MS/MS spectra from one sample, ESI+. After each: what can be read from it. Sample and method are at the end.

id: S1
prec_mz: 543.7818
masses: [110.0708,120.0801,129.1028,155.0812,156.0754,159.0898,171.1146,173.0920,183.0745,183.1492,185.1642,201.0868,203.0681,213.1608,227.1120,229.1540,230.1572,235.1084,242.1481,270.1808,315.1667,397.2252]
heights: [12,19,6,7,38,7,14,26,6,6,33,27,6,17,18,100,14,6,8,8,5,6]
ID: Fragments with one fitting formula: 129.1028 C6H13N2O+, 120.0801 C8H10N+. Often a marker: 120.0801 (phenylalanine immonium); isomers are possible. Observed at 4.1 min.

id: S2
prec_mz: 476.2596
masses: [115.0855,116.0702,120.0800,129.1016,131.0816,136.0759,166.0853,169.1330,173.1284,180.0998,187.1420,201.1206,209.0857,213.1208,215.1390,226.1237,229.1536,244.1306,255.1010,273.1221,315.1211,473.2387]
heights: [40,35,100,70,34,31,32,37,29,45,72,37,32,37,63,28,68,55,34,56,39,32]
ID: Fragments with one fitting formula: 120.0800 C8H10N+, 116.0702 C5H10NO2+, 115.0855 C5H11N2O+. Often a marker: 120.0800 (phenylalanine immonium); isomers are possible. Observed at 4.2 min.

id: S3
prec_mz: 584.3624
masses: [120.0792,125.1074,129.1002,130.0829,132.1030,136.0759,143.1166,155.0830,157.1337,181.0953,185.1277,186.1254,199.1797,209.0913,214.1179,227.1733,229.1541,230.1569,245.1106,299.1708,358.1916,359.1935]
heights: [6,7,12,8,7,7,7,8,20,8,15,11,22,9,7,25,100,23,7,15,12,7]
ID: Fragments with one fitting formula: 125.1074 C7H13N2+. Observed at 4.2 min.

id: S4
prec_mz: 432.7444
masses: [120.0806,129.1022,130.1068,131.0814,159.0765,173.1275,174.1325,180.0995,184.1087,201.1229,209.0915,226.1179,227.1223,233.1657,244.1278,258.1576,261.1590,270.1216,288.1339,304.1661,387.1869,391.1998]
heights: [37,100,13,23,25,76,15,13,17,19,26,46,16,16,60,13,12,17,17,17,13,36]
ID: Fragments with one fitting formula: 120.0806 C8H10N+. Often a marker: 120.0806 (phenylalanine immonium); isomers are possible. Observed at 4.2 min.

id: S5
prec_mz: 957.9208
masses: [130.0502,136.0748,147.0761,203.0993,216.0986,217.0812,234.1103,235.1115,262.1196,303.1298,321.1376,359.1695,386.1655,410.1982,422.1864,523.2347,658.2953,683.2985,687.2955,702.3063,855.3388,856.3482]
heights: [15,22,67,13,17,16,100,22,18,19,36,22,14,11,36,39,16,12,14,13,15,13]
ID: Fragments with one fitting formula: 130.0502 C5H8NO3+. Observed at 4.2 min.

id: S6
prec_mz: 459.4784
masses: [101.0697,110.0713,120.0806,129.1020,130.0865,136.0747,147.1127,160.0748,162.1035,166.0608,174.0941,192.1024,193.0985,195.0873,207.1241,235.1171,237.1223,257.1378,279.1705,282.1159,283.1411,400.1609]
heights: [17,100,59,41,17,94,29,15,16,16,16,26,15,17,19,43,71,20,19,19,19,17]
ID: Fragments with one fitting formula: 130.0865 C6H12NO2+, 120.0806 C8H10N+, 101.0697 C4H9N2O+. Often a marker: 120.0806 (phenylalanine immonium); isomers are possible. Observed at 4.2 min.

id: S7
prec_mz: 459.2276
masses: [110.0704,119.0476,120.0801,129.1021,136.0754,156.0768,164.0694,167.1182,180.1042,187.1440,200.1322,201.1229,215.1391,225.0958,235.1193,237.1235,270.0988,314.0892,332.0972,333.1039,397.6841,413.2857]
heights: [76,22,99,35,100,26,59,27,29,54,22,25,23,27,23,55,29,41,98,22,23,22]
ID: Fragments with one fitting formula: 167.1182 C9H15N2O+, 120.0801 C8H10N+. Often a marker: 120.0801 (phenylalanine immonium); isomers are possible. Observed at 4.3 min.

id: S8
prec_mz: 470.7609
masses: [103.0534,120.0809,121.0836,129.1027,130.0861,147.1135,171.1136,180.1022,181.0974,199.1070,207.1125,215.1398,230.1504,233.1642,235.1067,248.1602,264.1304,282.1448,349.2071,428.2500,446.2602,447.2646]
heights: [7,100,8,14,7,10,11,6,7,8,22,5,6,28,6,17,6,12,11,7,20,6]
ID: Fragments with one fitting formula: 129.1027 C6H13N2O+, 120.0809 C8H10N+. Often a marker: 120.0809 (phenylalanine immonium); isomers are possible. Observed at 4.3 min.

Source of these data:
Organisms in the study include: Homo sapiens, Rattus norvegicus
Mass spectrometer: maXis
Preparation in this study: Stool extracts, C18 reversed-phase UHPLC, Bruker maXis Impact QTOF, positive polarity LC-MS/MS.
Material: stool
Method: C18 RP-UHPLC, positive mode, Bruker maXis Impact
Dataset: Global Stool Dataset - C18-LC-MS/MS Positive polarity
Tags: Stool
